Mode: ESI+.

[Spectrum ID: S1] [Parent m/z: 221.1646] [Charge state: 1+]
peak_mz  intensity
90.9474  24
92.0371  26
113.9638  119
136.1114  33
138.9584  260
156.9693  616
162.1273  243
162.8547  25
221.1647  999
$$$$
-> Reads as inorganic or metal-containing ion. A better scan would help confirm this. It comes off at 9.2 min.

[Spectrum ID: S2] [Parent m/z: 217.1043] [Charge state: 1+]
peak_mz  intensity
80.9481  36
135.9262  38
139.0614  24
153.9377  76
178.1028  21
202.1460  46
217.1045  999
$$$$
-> Reads as inorganic or metal-containing ion. A better scan would help confirm this. It comes off at 9.3 min.

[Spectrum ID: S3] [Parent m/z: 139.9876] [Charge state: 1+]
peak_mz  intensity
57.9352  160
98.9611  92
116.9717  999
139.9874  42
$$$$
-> Reads as inorganic or metal-containing ion. It comes off at 9.6 min.

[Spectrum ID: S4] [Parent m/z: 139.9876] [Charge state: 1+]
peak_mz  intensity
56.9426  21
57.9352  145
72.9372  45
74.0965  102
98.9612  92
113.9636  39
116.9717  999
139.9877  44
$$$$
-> Likely nickel adduct ion: NiC4H6N2+. It comes off at 9.2 min.

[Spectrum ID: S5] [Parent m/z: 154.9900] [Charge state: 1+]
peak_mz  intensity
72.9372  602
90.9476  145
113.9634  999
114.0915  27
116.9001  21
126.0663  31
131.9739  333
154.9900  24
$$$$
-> Reads as inorganic or metal-containing ion. It comes off at 9.3 min.

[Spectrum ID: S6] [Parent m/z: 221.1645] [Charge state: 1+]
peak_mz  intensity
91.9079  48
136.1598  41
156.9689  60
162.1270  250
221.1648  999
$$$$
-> C13H21N2O+; most likely C13H20N2O as [M+H]+. No structure assigned. It comes off at 9.6 min.
Annotated peaks: 221.1648 C13H21N2O+ precursor; 162.1270 C11H16N+ (C2H5NO lost)
Possible structures for C13H20N2O [M+H]+ (probability): 3-(1-phenylpropan-2-ylamino)butanamide, CC(CC(N)=O)NC(C)Cc1ccccc1: 8%; CC(=O)NCCCCNCc1ccccc1 (in silico): 3%; not listed: 89%

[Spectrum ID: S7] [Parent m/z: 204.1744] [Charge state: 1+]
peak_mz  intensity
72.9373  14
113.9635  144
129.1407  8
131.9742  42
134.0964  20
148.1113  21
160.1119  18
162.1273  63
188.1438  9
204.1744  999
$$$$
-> Tentative composition C14H22N+. A better scan would help confirm this. It comes off at 9.5 min.

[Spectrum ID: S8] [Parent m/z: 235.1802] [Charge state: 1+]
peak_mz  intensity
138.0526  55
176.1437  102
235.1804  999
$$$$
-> C14H23N2O+; most likely C14H22N2O as [M+H]+. No structure assigned. A better scan would help confirm this. It comes off at 9.2 min.
Annotated peaks: 235.1804 C14H23N2O+ precursor; 176.1437 C12H18N+ (C2H5NO lost)

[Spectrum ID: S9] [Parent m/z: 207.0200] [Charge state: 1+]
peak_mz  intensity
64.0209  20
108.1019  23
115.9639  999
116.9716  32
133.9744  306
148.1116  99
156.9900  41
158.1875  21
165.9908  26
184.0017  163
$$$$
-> Reads as inorganic or metal-containing ion. A better scan would help confirm this. It comes off at 9.5 min.

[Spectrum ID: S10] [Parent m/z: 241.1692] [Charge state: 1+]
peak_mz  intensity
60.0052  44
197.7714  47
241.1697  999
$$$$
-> Tentative composition C16H21N2+. A better scan would help confirm this. It comes off at 9.5 min.

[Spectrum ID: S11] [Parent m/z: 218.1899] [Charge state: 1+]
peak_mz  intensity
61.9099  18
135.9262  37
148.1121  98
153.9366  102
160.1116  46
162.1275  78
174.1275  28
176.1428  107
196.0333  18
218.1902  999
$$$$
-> Tentative composition C15H24N+. It comes off at 9.3 min.
Annotated peaks: 218.1902 C15H24N+ precursor; 176.1428 C12H18N+ (C3H6 lost); 174.1275 C12H16N+ (C3H8 lost); 162.1275 C11H16N+ (C4H8 lost); 160.1116 C11H14N+ (C4H10 lost); 148.1121 C10H14N+ (C5H10 lost)
Possible structures for C15H23N [M+H]+ (probability): 3,5,5,8,8-pentamethyl-6,7-dihydronaphthalen-2-amine, Cc1cc2c(cc1N)C(C)(C)CCC2(C)C: 21%; Myrmicarin 217, CCCc1c(CC)c2n3c1CCC3CCC2: 15%; not listed: 64%

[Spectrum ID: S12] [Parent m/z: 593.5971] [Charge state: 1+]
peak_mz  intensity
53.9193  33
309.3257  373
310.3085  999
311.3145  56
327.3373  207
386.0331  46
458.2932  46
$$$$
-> Ion formula C38H77N2O2+; adduct and structure open. It comes off at 9.6 min.

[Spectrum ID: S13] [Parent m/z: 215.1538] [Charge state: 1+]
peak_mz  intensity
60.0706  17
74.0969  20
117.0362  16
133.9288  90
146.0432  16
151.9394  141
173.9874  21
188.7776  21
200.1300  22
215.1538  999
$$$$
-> Ion formula C14H19N2+; adduct and structure open. Another ion of the same compound would help confirm this. It comes off at 9.4 min.

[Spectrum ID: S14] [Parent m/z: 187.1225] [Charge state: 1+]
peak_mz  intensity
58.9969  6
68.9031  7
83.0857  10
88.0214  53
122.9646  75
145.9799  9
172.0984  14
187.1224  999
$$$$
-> Tentative composition C12H15N2+. Another ion of the same compound would help confirm this. It comes off at 9.2 min.

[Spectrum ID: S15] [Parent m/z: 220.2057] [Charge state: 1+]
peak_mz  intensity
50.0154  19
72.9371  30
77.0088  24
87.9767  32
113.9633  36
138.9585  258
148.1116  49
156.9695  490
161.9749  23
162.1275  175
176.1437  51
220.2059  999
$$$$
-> Reads as inorganic or metal-containing ion. It comes off at 9.2 min.

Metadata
Sample origin: Rattus
Acquired on: Q Exactive
Preparation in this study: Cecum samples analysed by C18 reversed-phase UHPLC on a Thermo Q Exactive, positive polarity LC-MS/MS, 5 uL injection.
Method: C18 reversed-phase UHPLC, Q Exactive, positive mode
Material: cecum
Project: SEED - Rat Cecum
